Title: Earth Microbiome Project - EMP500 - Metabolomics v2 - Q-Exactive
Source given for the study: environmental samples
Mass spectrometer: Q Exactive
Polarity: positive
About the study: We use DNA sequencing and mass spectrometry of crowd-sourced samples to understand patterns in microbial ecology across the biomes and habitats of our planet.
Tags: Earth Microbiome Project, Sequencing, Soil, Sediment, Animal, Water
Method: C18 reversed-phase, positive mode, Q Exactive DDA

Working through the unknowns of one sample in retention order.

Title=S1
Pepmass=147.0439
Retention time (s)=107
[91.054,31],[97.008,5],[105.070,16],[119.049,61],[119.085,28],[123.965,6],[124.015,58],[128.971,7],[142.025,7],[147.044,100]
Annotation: Ion formula C9H7O2+; adduct and structure open.

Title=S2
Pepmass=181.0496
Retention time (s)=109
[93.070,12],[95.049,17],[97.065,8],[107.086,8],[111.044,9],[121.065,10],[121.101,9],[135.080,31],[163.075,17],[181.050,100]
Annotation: Ion formula C9H9O4+; adduct and structure open.

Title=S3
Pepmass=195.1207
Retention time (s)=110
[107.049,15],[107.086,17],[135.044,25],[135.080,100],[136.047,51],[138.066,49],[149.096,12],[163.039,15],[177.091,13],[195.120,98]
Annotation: Losses from the precursor: C3H9N to 136.047. Small ions: 107.086 C8H11+.

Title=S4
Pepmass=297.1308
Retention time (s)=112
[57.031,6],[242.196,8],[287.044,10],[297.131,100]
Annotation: Tentative composition C13H22NaO6+. A better scan would help confirm this.

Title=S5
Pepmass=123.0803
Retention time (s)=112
[67.055,31] C5H7+ loss of C3H4O,[72.937,82],[79.054,33] C6H7+ loss of C2H4O,[81.070,27] C6H9+ loss of C2H2O,[90.948,54],[95.049,100] C6H7O+ loss of C2H4,[95.086,37] C7H11+ loss of CO,[108.958,16],[113.964,16],[123.080,93] C8H11O+ precursor
Annotation: C8H11O+; most likely C8H10O as [M+H]+. No structure assigned. Confidence 0.83.
Candidates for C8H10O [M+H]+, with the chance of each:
2-Methylbenzyl alcohol, Cc1ccccc1CO 0.05
3-methylbenzyl alcohol, Cc1cccc(CO)c1 0.04
4-Ethylphenol, CCc1ccc(O)cc1 0.04
1-Phenylethanol, CC(O)c1ccccc1 0.04
4-Methylbenzyl alcohol, Cc1ccc(CO)cc1 0.03
something else 0.80

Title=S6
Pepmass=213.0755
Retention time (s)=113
[107.049,54] C7H7O+,[123.044,15] C7H7O2+ loss of C3H6O3,[135.044,32] C8H7O2+ methylenedioxybenzyl or methoxybenzoyl,[140.047,100] C7H8O3+•,[155.070,93] C8H11O3+ (*c1cc(OC)c(O)c(OC)c1),[163.039,82] C9H7O3+ loss of CH6O2,[167.069,25] C9H11O3+ loss of CH2O2,[195.065,10] C10H11O4+ loss of H2O,[195.149,15],[213.075,11] C10H13O5+ precursor
Annotation: Likely Danielone, COc1cc(C(=O)CO)cc(OC)c1O (C10H12O5, [M+H]+). Likely class: Organooxygen compounds. Confidence 0.75.
Candidates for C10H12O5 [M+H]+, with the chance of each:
Danielone, COc1cc(C(=O)CO)cc(OC)c1O 0.75
something else 0.25

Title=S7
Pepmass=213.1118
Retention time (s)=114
[88.076,16],[107.049,52] C7H7O+,[123.044,12] C7H7O2+ loss of C4H10O2,[135.044,19] C8H7O2+ loss of C3H10O2,[140.047,90] C7H8O3+•,[155.070,100] C8H11O3+ loss of C3H6O,[163.039,91],[167.070,32] C9H11O3+ loss of C2H6O,[173.080,8] C8H13O4+ loss of C3H4,[195.149,17]
Annotation: Tentative composition C11H17O4+. Another ion of the same compound would help confirm this. Confidence 0.90.

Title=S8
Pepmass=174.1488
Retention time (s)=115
[69.070,9] C5H9+,[94.916,6],[97.064,7] C6H9O+ loss of C3H11NO,[97.101,8] C7H13+ loss of C2H7NO2,[108.055,5],[121.101,7] C9H13+ loss of 2 H2O + NH3,[156.138,100] C9H18NO+ loss of H2O,[174.149,47] C9H20NO2+ precursor
Annotation: Tentatively 9-aminononanoic acid, NCCCCCCCCC(=O)O (C9H19NO2, [M+H]+). Confidence 0.64.
Candidates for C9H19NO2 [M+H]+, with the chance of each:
9-aminononanoic acid, NCCCCCCCCC(=O)O 0.64
something else 0.36

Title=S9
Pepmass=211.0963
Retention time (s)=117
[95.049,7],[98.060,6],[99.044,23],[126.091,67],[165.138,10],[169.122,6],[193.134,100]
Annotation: Tentative composition C11H15O4+. Another ion of the same compound would help confirm this.

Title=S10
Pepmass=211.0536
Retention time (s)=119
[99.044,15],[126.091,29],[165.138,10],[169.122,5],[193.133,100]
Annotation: Small ions: 99.044 C5H7O2+.

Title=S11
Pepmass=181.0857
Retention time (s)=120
[65.039,40] C5H5+,[85.028,36] C4H5O2+ loss of C6H8O,[95.049,53] C6H7O+ loss of C4H6O2,[99.044,44] C5H7O2+ loss of C5H6O,[110.036,30] C6H6O2+•,[121.065,38] C8H9O+ loss of C2H4O2,[135.081,74] C9H11O+ loss of CH2O2,[163.075,73] C10H11O2+ loss of H2O,[171.065,79],[181.085,100] C10H13O3+ precursor
Annotation: Ion formula C10H13O3+; adduct and structure open. Confidence 1.00.

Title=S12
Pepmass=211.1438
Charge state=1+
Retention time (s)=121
[99.044,12] C5H7O2+,[126.091,12] C7H12NO+ loss of C4H7NO,[165.139,12] C10H17N2+ loss of CH2O2,[193.133,100] C11H17N2O+ loss of H2O,[211.144,99] C11H19N2O2+ precursor
Annotation: Tentatively 8-(1H-imidazol-5-yl)octanoic acid, O=C(O)CCCCCCCc1cnc[nH]1 (C11H18N2O2, [M+H]+). Confidence 0.52.
Candidates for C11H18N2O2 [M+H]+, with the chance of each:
8-(1H-imidazol-5-yl)octanoic acid, O=C(O)CCCCCCCc1cnc[nH]1 0.52
something else 0.48

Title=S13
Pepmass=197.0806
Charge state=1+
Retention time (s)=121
[73.029,32] C3H5O2+,[109.065,5] C7H9O+ loss of C3H4O3,[125.060,26] C7H9O2+ loss of C3H4O2,[133.029,4] C8H5O2+ loss of C2H8O2,[137.059,15] C8H9O2+ loss of C2H4O2,[151.039,100] C8H7O3+ loss of C2H6O,[151.075,6] C9H11O2+ loss of CH2O2,[165.055,7] C9H9O3+ loss of CH4O,[179.070,33] C10H11O3+ loss of H2O,[197.081,10] C10H13O4+ precursor
Annotation: Tentatively beta-Hydroxypropiovanillone, COc1cc(C(=O)CCO)ccc1O (C10H12O4, [M+H]+). Likely class: Organooxygen compounds. Confidence 0.57.
Candidates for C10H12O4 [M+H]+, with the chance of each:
beta-Hydroxypropiovanillone, COc1cc(C(=O)CCO)ccc1O 0.57
3-hydroxy-1-(3-hydroxy-4-methoxyphenyl)propan-1-one, COc1ccc(C(=O)CCO)cc1O 0.03
something else 0.40

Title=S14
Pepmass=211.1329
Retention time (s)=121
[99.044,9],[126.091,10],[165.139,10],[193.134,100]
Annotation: Ion formula C12H19O3+; adduct and structure open. A better scan would help confirm this. Much of the strong signal is not assigned to this ion.

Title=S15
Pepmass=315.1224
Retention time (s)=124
[102.091,9],[149.060,8] C9H9O2+,[161.060,56] C10H9O2+,[195.079,16] C14H11O+,[223.075,23] C15H11O2+ loss of C3H8O3,[237.091,9] C16H13O2+ loss of C2H6O3,[255.101,29] C16H15O3+ loss of C2H4O2,[283.096,100] C17H15O4+ loss of CH4O,[284.103,11] C17H16O4+•,[315.119,36] C18H19O5+ precursor
Annotation: Ion formula C18H19O5+; adduct and structure open. A better scan would help confirm this. Confidence 0.97.

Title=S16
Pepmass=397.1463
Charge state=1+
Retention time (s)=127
[72.918,4],[92.122,5],[143.941,5],[216.022,5],[234.086,14] C11H15NaO4+•,[235.094,16] C11H16NaO4+,[397.145,100] C17H26NaO9+ precursor
Annotation: Tentative composition C17H26NaO9+. Confidence 0.82.
Candidates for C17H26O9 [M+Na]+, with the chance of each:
Dihydrosyringin, COc1cc(CCCO)cc(OC)c1OC1OC(CO)C(O)C(O)C1O 0.22
CCC(O)c1cc(OC)c(OC2OC(CO)C(O)C(O)C2O)c(OC)c1 0.12
COc1cc(CCCO)cc(CO)c1OC1OC(CO)C(O)C(O)C1O 0.05
something else 0.61

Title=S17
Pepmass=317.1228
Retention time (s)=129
[102.091,100],[103.094,34],[123.117,16] C9H15+,[167.070,15] C9H11O3+,[178.063,15] C10H10O3+•,[185.081,22] C9H13O4+,[194.057,41] C10H10O4+•,[197.080,31] C10H13O4+,[209.081,36] C11H13O4+,[263.091,18] C14H15O5+ loss of 3 H2O
Annotation: C14H21O8+; most likely C14H20O8 as [M+H]+. No structure assigned. Confidence 0.94.

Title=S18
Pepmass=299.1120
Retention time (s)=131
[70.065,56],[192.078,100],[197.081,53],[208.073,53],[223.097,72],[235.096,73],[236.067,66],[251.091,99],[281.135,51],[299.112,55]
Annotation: Losses from the precursor: CH2O2 + H2O to 235.096. Small ions: 70.065 C4H8N+. Often a marker: 70.065 (proline immonium); isomers are possible.

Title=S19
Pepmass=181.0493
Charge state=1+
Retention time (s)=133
[65.039,11] C5H5+,[85.029,8] C4H5O2+ loss of C5H4O2,[93.070,7] C7H9+ loss of C2O4,[95.049,8] C6H7O+ loss of C3H2O3,[121.101,9],[125.060,7] C7H9O2+ loss of C2O2,[135.081,7],[163.075,8],[171.065,17],[181.049,100] C9H9O4+ precursor
Annotation: Tentatively Syringic acid, COc1cc(C(=O)O)cc(OC)c1O (C9H10O5, [M+H-H2O]+). Confidence 0.55.
Candidates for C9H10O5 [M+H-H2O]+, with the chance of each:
Syringic acid, COc1cc(C(=O)O)cc(OC)c1O 0.55
3-Hydroxy-4,5-dimethoxybenzoic acid, COc1cc(C(=O)O)cc(O)c1OC 0.05
something else 0.40

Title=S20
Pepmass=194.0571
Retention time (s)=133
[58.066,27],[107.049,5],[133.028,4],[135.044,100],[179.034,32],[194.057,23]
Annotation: Small ions: 58.066 C3H8N+. Candidate ion formulas, none certain: C6H13NO4P+ (90% of fragment height).

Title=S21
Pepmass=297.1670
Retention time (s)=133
[155.032,11] C5H8NaO4+,[168.144,4],[183.098,9] C8H16NaO3+,[297.167,100] C14H26NaO5+ precursor
Annotation: Tentative composition C14H26NaO5+. Confidence 0.81.

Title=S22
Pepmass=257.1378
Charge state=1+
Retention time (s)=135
[57.034,9] C3H5O+,[105.070,19] C8H9+,[128.004,5],[133.065,79] C9H9O+,[137.060,100] C8H9O2+,[140.068,8],[165.090,31] C10H13O2+ loss of C3H8O3,[183.102,8] C10H15O3+ loss of C3H6O2,[193.085,8] C11H13O3+ loss of C2H8O2,[199.825,6]
Annotation: Tentatively 2-[4-(3-Hydroxypropyl)-2-methoxyphenoxy]-1,3-propanediol, COc1cc(CCCO)ccc1OC(CO)CO (C13H20O5, [M+H]+). Confidence 0.63.
Candidates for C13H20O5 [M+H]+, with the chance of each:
2-[4-(3-Hydroxypropyl)-2-methoxyphenoxy]-1,3-propanediol, COc1cc(CCCO)ccc1OC(CO)CO 0.63
something else 0.37

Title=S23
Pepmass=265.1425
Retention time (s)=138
[99.044,18] C5H7O2+,[147.081,8] C10H11O+,[187.075,9] C12H11O2+ loss of C3H10O2,[205.086,11] C12H13O3+ loss of C3H8O,[205.122,11] C13H17O2+ loss of C2H4O2,[207.102,12] C12H15O3+ loss of C3H6O,[219.101,10] C13H15O3+ loss of C2H6O,[247.095,9],[247.133,14] C15H19O3+ loss of H2O,[265.142,100] C15H21O4+ precursor
Annotation: Tentative composition C15H21O4+. A better scan would help confirm this. Confidence 0.66.

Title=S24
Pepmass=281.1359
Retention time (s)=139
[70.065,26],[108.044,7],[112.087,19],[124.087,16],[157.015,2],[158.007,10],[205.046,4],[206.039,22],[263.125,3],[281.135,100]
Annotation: Losses from the precursor: H2O to 263.125. Small ions: 124.087 C6H10N3+, 112.087 C5H10N3+, 108.044 C6H6NO+, 70.065 C4H8N+. Often a marker: 70.065 (proline immonium); isomers are possible.

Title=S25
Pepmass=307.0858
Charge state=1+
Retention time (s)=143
[93.034,6] C6H5O+,[120.044,12] C7H6NO+ (*c1ccc(NC=O)cc1),[123.079,13] C6H9N3+•,[124.087,36] C6H10N3+ (*Nc1nc(C)cc(C)n1),[136.039,15] C7H6NO2+,[148.051,11] C7H6N3O+,[184.006,26] C7H6NO3S+ (*S(=O)(=O)c1ccc(NC=O)cc1),[204.044,44] C6H10N3O3S+,[241.108,20] C13H13N4O+ loss of H2O2S,[307.085,100] C13H15N4O3S+ precursor
Annotation: Likely Cc1cc(C)nc(NS(=O)(=O)c2ccc(NC=O)cc2)n1 (C13H14N4O3S, [M+H]+). Likely class: Benzene and substituted derivatives. Confidence 0.73.
Candidates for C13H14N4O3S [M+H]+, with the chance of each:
Cc1cc(C)nc(NS(=O)(=O)c2ccc(NC=O)cc2)n1 0.73
something else 0.27

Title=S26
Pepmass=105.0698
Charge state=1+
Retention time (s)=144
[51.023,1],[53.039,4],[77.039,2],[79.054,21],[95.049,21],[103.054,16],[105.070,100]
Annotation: Ion formula C8H9+; adduct and structure open.

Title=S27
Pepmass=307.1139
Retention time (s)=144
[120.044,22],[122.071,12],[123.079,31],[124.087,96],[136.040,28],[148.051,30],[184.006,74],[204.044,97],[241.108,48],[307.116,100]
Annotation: Small ions: 124.087 C6H10N3+, 122.071 C6H8N3+.

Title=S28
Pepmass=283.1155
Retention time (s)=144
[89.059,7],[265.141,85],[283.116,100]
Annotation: Ion formula C12H20NaO6+; adduct and structure open. A better scan would help confirm this.

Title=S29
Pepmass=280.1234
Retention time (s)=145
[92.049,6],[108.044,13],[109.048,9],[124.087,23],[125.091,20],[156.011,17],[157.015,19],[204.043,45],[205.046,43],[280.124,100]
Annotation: Small ions: 124.087 C6H10N3+.

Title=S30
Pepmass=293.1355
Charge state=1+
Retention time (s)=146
[95.086,4] C7H11+,[96.005,3],[102.091,3],[127.112,4] C8H15O+,[136.984,4] C4H2NaO4+,[149.096,4] C10H13O+,[265.036,8],[275.125,12] C14H20NaO4+ loss of H2O,[293.136,100] C14H22NaO5+ precursor
Annotation: Tentative composition C14H22NaO5+. Confidence 0.71.

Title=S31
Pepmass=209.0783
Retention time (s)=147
[107.085,8] C8H11+,[121.064,9] C8H9O+ loss of CH5NaO3,[121.101,9],[123.080,8] C8H11O+ loss of CH3NaO3,[125.059,12] C7H9O2+ loss of C2H5NaO2,[149.060,8] C9H9O2+ loss of H5NaO2,[149.096,16],[151.112,22],[177.055,12],[209.078,100] C9H14NaO4+ precursor
Annotation: C9H14NaO4+; most likely C9H14O4 as [M+Na]+. No structure assigned. Another ion of the same compound would help confirm this. Confidence 0.82.

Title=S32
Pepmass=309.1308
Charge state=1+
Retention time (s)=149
[62.907,3],[94.001,2],[108.949,3],[209.760,3],[247.131,30] C13H20NaO3+ loss of CH2O3,[291.120,4] C14H20NaO5+ loss of H2O,[309.130,100] C14H22NaO6+ precursor
Annotation: Tentative composition C14H22NaO6+. Confidence 0.83.

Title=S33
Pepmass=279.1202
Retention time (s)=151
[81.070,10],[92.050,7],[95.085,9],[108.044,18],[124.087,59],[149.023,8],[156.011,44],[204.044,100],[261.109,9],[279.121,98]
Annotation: Ion formula C13H20NaO5+; adduct and structure open. Another ion of the same compound would help confirm this.

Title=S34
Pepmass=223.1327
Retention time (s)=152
[98.060,31],[99.044,27] C5H7O2+,[111.080,29] C7H11O+,[138.091,100],[159.117,16] C12H15+ loss of CH2O2 + H2O,[163.112,36] C11H15O+ loss of C2H4O2,[177.127,17] C12H17O+ loss of CH2O2,[205.122,42] C13H17O2+ loss of H2O,[205.142,45],[223.132,82] C13H19O3+ precursor
Annotation: Ion formula C13H19O3+; adduct and structure open. Confidence 0.98.
Candidates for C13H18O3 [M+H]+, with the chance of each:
CC(=O)C=CC12OC1(C)C(=O)CCC2(C)C 0.14
something else 0.86
